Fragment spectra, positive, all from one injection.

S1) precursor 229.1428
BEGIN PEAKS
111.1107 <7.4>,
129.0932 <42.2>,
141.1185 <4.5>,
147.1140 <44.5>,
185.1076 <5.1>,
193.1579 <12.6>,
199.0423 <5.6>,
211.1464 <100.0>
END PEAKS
Tentative composition C12H21O4+. A better scan would help confirm this. Much of the strong signal is not assigned to this ion. RT 8.4 min.

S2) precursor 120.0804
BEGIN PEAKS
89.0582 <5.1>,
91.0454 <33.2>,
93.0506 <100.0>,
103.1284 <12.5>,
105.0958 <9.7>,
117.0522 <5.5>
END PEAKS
Tentative composition C8H10N+. A better scan would help confirm this. Much of the strong signal is not assigned to this ion. RT 8.4 min.

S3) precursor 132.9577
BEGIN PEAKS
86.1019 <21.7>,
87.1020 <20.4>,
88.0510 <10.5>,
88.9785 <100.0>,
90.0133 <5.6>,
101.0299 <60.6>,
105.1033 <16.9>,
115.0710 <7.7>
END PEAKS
Likely inorganic or metal-containing ion. A better scan would help confirm this. RT 8.4 min.

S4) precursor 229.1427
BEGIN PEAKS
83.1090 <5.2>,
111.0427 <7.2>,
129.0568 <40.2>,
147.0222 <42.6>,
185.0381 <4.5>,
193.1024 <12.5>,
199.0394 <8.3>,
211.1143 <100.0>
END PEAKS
Tentative composition C12H21O4+. A better scan would help confirm this. Much of the strong signal is not assigned to this ion. RT 8.4 min.

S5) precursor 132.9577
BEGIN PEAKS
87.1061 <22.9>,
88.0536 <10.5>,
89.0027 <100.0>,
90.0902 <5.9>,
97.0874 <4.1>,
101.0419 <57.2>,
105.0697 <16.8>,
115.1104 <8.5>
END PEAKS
Likely inorganic or metal-containing ion. A better scan would help confirm this. RT 8.4 min.

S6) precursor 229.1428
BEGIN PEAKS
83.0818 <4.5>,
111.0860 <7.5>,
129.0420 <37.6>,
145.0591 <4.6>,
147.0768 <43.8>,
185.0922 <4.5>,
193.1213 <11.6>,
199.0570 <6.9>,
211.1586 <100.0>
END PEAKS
Tentative composition C12H21O4+. A better scan would help confirm this. Much of the strong signal is not assigned to this ion. RT 8.4 min.

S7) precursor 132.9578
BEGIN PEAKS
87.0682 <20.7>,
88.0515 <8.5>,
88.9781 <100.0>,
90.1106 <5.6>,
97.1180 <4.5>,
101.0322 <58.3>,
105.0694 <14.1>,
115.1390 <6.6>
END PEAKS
Likely inorganic or metal-containing ion. A better scan would help confirm this. RT 8.4 min.

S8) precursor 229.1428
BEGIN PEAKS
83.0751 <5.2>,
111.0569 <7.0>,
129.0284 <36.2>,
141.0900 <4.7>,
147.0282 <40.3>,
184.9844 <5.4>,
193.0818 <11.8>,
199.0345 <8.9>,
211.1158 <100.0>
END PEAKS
Tentative composition C12H21O4+. A better scan would help confirm this. Much of the strong signal is not assigned to this ion. RT 8.4 min.

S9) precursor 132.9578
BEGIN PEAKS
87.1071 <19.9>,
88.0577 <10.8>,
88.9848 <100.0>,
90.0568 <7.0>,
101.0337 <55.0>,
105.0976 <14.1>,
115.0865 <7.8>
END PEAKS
Likely inorganic or metal-containing ion. A better scan would help confirm this. RT 8.4 min.

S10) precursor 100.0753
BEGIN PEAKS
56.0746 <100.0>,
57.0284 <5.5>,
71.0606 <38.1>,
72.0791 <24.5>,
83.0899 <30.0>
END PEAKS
Tentative composition C5H10NO+. Much of the strong signal is not assigned to this ion. RT 8.5 min.

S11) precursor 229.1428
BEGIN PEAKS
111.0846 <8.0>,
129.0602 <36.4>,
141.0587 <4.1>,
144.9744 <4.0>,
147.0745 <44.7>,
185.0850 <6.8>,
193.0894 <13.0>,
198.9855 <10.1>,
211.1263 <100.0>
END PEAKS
Tentative composition C12H21O4+. A better scan would help confirm this. Much of the strong signal is not assigned to this ion. RT 8.5 min.

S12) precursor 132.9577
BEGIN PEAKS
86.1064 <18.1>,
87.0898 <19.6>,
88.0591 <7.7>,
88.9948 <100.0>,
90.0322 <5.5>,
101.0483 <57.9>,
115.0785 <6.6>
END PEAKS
Likely inorganic or metal-containing ion. A better scan would help confirm this. RT 8.5 min.

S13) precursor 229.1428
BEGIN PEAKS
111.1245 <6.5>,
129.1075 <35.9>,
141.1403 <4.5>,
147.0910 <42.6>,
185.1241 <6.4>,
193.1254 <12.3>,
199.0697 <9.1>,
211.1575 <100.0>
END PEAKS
Tentative composition C12H21O4+. A better scan would help confirm this. Much of the strong signal is not assigned to this ion. RT 8.5 min.

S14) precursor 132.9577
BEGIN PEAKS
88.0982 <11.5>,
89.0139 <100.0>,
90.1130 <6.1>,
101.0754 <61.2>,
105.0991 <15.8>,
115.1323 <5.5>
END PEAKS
Likely inorganic or metal-containing ion. A better scan would help confirm this. RT 8.5 min.

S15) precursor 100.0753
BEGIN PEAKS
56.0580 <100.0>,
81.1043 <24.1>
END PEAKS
Tentative composition C5H10NO+. A better scan would help confirm this. Much of the strong signal is not assigned to this ion. RT 8.5 min.

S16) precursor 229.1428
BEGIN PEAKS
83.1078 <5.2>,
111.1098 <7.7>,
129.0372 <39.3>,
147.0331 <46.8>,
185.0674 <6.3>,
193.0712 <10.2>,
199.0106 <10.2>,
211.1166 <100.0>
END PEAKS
Tentative composition C12H21O4+. A better scan would help confirm this. Much of the strong signal is not assigned to this ion. RT 8.5 min.

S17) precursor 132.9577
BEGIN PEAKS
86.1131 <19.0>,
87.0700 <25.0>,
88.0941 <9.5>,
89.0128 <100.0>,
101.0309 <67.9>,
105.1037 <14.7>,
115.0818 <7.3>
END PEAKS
Likely inorganic or metal-containing ion. A better scan would help confirm this. RT 8.5 min.

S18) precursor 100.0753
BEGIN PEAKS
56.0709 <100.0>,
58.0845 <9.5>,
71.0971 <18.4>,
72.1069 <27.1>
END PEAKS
Tentative composition C5H10NO+. A better scan would help confirm this. Much of the strong signal is not assigned to this ion. RT 8.5 min.

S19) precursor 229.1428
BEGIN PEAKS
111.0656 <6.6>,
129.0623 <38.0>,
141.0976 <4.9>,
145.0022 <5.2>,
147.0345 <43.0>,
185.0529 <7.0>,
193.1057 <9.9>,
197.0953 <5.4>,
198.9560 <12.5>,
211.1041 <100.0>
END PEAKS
Tentative composition C12H21O4+. A better scan would help confirm this. Much of the strong signal is not assigned to this ion. RT 8.5 min.

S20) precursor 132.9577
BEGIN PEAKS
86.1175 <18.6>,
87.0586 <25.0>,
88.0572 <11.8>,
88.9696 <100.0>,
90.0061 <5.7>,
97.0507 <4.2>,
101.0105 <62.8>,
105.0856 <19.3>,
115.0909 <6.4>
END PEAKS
Likely inorganic or metal-containing ion. A better scan would help confirm this. RT 8.5 min.

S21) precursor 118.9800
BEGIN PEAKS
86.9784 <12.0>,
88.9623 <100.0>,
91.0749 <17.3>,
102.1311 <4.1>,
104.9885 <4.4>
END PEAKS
Likely inorganic or metal-containing ion. A better scan would help confirm this. RT 8.5 min.

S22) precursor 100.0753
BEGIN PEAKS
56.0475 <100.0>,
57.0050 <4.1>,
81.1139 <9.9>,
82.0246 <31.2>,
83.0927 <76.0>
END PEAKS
Tentative composition C5H10NO+. A better scan would help confirm this. Much of the strong signal is not assigned to this ion. RT 8.5 min.

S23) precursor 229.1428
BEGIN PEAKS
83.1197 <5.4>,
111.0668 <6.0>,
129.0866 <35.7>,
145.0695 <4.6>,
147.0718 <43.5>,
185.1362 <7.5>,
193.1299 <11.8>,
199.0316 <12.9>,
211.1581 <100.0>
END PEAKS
Tentative composition C12H21O4+. A better scan would help confirm this. Much of the strong signal is not assigned to this ion. RT 8.5 min.

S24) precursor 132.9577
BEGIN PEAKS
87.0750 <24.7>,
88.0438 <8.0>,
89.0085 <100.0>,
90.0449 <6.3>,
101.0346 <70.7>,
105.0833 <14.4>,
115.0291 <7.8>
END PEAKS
Likely inorganic or metal-containing ion. A better scan would help confirm this. RT 8.5 min.

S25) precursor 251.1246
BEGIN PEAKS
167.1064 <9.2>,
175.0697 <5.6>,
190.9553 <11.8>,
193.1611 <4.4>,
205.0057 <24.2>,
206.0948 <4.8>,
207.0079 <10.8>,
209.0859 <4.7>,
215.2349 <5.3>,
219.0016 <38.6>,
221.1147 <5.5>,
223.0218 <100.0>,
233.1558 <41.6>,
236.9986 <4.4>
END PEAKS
Tentative composition C12H20NaO4+. This ion alone may not settle the call. Much of the strong signal is not assigned to this ion. RT 8.5 min.

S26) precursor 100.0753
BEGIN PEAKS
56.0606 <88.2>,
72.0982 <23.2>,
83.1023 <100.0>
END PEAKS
Tentative composition C5H10NO+. A better scan would help confirm this. Much of the strong signal is not assigned to this ion. RT 8.6 min.

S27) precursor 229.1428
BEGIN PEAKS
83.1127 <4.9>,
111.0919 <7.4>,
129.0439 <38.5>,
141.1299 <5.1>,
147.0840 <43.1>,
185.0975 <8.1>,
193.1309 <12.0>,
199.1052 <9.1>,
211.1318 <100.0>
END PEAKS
Tentative composition C12H21O4+. A better scan would help confirm this. RT 8.6 min.

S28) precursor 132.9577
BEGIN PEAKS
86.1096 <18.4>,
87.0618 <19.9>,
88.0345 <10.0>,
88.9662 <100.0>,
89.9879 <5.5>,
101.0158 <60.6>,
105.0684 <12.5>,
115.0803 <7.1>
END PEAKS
Likely inorganic or metal-containing ion. A better scan would help confirm this. RT 8.6 min.

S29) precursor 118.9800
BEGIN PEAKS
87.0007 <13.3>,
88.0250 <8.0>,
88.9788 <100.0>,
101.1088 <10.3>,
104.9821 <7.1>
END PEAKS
Likely inorganic or metal-containing ion. A better scan would help confirm this. RT 8.6 min.

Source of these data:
Instrument: LTQ Orbitrap Velos (Thermo Scientific)
Run type: pooled QC
Data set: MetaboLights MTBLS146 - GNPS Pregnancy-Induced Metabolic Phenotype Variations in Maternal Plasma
